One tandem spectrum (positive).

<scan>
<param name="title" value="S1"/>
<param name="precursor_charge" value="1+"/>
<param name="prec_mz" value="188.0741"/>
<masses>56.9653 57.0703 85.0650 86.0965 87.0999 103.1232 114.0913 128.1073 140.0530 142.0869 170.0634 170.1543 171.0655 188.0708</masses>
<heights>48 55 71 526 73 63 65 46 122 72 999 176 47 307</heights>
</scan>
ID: C8H14NO2S+; most likely C8H13NO2S as [M+H]+. No structure assigned. Estimated probability 0.79. RT = 43 s.
Annotated peaks: 170.0634 C8H12NOS+ (loss of H2O) | 142.0869 C7H12NO2+ (loss of CH2S) | 140.0530 C7H10NS+ (loss of CH4O2) | 128.1073 C7H14NO+ (loss of COS) | 114.0913 C6H12NO+ (loss of C2H2OS) | 86.0965 C5H12N+ (loss of C3H2O2S) | 85.0650 C5H9O+ (loss of C3H5NOS) | 57.0703 C4H9+ (loss of C4H5NO2S)

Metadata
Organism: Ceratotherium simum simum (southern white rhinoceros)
Acquired on: Q Exactive
Preparation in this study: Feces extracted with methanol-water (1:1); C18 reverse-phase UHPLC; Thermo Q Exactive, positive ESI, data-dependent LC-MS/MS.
Extract: methanol-water (1:1)
Sex: female
Health: healthy
Setting: zoo
Material: feces
Latitude and longitude as deposited: 32.88 N, 117.23 W
Method: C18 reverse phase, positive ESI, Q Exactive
Title: SD Zoo - Rhino fecal samples 2019
Tags: Rhino, fecal
Repository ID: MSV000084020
